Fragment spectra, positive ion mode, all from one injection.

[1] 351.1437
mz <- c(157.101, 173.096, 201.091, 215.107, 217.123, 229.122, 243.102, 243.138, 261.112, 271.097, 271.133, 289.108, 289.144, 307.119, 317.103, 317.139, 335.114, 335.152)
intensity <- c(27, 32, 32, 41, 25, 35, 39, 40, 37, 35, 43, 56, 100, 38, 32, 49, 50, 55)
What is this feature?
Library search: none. Formula: undetermined. RT = 249 s

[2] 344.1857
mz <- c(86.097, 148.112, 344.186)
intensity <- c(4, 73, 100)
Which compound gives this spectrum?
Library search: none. Formula: undetermined. Low-mass fragments fit 148.112 C10H14N+. RT = 249 s

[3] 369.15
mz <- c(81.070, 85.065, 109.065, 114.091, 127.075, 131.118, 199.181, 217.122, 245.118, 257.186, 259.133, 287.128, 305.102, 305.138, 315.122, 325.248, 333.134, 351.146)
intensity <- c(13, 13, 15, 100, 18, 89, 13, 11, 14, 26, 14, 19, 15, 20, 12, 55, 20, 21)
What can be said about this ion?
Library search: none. Formula: undetermined. Low-mass fragments fit 131.118 C6H15N2O+, 127.075 C7H11O2+, 114.091 C6H12NO+, 109.065 C7H9O+, 85.065 C5H9O+, 81.070 C6H9+. RT = 251 s

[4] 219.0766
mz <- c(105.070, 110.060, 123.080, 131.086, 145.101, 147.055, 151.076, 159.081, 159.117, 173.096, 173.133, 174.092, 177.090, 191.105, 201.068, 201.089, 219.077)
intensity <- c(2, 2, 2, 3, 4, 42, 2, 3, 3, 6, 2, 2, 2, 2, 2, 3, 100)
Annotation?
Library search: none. Formula: undetermined. Low-mass fragments fit 151.076 C9H11O2+, 131.086 C10H11+. RT = 252 s

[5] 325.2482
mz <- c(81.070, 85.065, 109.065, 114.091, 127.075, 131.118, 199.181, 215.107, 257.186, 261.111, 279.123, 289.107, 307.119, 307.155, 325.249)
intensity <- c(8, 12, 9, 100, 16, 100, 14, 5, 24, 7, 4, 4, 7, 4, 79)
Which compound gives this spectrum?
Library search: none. Formula: undetermined. Low-mass fragments fit 131.118 C6H15N2O+, 127.075 C7H11O2+, 114.091 C6H12NO+, 109.065 C7H9O+, 85.065 C5H9O+, 81.070 C6H9+. RT = 252 s

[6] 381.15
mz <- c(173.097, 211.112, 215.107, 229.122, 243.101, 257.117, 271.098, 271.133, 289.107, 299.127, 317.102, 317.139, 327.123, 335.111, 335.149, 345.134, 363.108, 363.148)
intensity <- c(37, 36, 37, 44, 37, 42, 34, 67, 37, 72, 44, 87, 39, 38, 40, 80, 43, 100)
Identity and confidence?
Likely calcium adduct ion: CaC14H31NO6S+. RT = 254 s

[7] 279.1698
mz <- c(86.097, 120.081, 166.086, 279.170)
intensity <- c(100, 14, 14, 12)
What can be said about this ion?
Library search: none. Formula: undetermined. Low-mass fragments fit 120.081 C8H10N+, 86.097 C5H12N+. Commonly read as 86.097 (leucine or isoleucine immonium), though other structures fit. RT = 255 s

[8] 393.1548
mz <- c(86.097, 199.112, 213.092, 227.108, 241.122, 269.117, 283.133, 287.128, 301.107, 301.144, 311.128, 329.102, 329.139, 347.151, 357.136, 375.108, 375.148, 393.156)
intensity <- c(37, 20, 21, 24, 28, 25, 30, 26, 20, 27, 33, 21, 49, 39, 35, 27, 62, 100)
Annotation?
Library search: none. Formula: undetermined. Low-mass fragments fit 86.097 C5H12N+. Commonly read as 86.097 (leucine or isoleucine immonium), though other structures fit. RT = 255 s

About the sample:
Source given for the study: environmental samples
Mass spectrometer: Q Exactive
Sample metadata: method: C18 reverse phase, positive ESI, Q Exactive; latitude and longitude as deposited: 34.85 N, 121.44 W; material: seawater dissolved organic matter; extract: PPL solid-phase extraction, methanol elution
Project: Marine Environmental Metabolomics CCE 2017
